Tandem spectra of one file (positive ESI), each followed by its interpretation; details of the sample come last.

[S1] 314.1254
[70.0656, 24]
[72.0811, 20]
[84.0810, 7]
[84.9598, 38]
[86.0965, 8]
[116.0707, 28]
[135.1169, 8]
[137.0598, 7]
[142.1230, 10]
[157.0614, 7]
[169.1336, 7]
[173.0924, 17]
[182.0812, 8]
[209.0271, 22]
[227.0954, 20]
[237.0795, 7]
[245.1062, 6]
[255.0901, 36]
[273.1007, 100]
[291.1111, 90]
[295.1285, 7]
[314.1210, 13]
Fragments with one fitting formula: 142.1230 C8H16NO+, 135.1169 C10H15+, 116.0707 C5H10NO2+, 86.0965 C5H12N+, 84.0810 C5H10N+, 72.0811 C4H10N+, 70.0656 C4H8N+. Commonly read as 70.0656 (proline immonium), though other structures fit. tR 83 s.

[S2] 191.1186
[60.0449, 5] "C2H6NO+"
[120.0808, 6] "C8H10N+"
[128.1070, 6]
[130.0652, 100] "C9H8N+"
[132.0808, 7] "C9H10N+"
[137.0597, 14]
[162.0550, 6]
[173.0812, 8]
[174.0920, 11] "C11H12NO+"
[M+H]+ of C11H14N2O; best candidate, uncertain: Tryptophanol, NC(CO)Cc1c[nH]c2ccccc12. Likely class: Indoles and derivatives. Estimated probability 0.57. tR 84 s.
Structure candidates for C11H14N2O [M+H]+, most likely first: Tryptophanol, NC(CO)Cc1c[nH]c2ccccc12 0.57; other 0.43

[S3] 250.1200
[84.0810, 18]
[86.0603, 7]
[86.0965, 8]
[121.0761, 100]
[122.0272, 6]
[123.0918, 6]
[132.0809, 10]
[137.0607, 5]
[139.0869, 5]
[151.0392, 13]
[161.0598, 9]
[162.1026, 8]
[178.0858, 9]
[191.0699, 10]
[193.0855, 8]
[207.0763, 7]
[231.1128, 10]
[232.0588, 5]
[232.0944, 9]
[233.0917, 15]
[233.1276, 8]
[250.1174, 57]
Tentative formulas, best first: C12H16N3O3+, score 0.76. If right, neutral C12H15N3O3, [M+H]+. Under C12H16N3O3+: fragment formulas: 233.0917 C12H13N2O3+, 207.0763 C10H11N2O3+, 193.0855 C11H13O3+, 191.0699 C11H11O3+, 178.0858 C10H12NO2+, 162.1026 C9H12N3+, 161.0598 C10H9O2+, 151.0392 C8H7O3+, 139.0869 C7H11N2O+, 137.0607 C8H9O2+, 132.0809 C9H10N+, 123.0918 C7H11N2+, 121.0761 C7H9N2+, 86.0965 C5H12N+, 86.0603 C4H8NO+, 84.0810 C5H10N+. tR 89 s.

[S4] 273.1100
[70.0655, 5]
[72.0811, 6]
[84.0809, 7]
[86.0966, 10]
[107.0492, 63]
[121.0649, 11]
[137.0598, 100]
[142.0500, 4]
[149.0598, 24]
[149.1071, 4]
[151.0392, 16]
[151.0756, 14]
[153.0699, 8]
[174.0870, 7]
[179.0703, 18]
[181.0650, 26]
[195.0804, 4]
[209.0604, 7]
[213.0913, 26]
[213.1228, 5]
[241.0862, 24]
The ion at 137.0598 would be the monomer if this is a proton-bound dimer. Fragments with one fitting formula: 86.0966 C5H12N+, 84.0809 C5H10N+, 72.0811 C4H10N+. tR 89 s.

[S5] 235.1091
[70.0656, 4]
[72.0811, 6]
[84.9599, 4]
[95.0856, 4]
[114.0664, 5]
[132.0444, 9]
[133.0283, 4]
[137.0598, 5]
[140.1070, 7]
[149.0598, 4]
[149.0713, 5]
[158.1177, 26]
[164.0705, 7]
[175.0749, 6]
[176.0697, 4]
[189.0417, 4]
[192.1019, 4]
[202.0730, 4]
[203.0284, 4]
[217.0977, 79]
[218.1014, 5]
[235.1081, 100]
Neutral losses: H2O to 217.0977. Fragments with one fitting formula: 95.0856 C7H11+, 72.0811 C4H10N+. tR 90 s.

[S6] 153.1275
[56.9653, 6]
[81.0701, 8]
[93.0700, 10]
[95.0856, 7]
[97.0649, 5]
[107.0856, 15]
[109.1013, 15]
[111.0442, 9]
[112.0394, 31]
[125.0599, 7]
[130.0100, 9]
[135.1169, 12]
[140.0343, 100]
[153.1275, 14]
The ion is C10H17O+. Much of the strong signal is not assigned to this ion. tR 91 s.

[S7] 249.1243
[72.0811, 18] "C4H10N+"
[84.0809, 11] "C5H10N+"
[86.0965, 16] "C5H12N+"
[120.0809, 17] "C8H10N+"
[121.0754, 18] "C7H9N2+"
[132.0810, 33] "C9H10N+"
[146.0600, 12] "C9H8NO+"
[151.0390, 19] "C8H7O3+"
[156.0808, 16] "C11H10N+"
[157.0846, 38]
[161.0602, 11] "C10H9O2+"
[162.0550, 39] "C9H8NO2+"
[178.0862, 30] "C10H12NO2+"
[188.0706, 15] "C11H10NO2+"
[202.0875, 12] "C12H12NO2+"
[203.1171, 10] "C12H15N2O+"
[208.0608, 24]
[230.0799, 13]
[231.0812, 15]
[231.1139, 32] "C13H15N2O2+"
[232.0605, 11]
[249.1225, 100] "C13H17N2O3+ precursor"
Best ion formula, uncertain: C13H17N2O3+. A better scan would help confirm this. Estimated probability 0.80. tR 91 s.

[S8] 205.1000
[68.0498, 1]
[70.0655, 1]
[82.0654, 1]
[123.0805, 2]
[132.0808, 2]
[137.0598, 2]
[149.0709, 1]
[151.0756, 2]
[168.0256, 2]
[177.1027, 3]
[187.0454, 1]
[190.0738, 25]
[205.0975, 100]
Fragments with one fitting formula: 70.0655 C4H8N+, 68.0498 C4H6N+. tR 93 s.

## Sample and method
Sample origin: Homo sapiens
Acquired on: Q Exactive
Extract: ethanol-water (9:1)
Method: C18 positive ESI, Q Exactive
Material: feces
Clinical group: healthy
Study: Amerindians UrbanizationGradient
Repository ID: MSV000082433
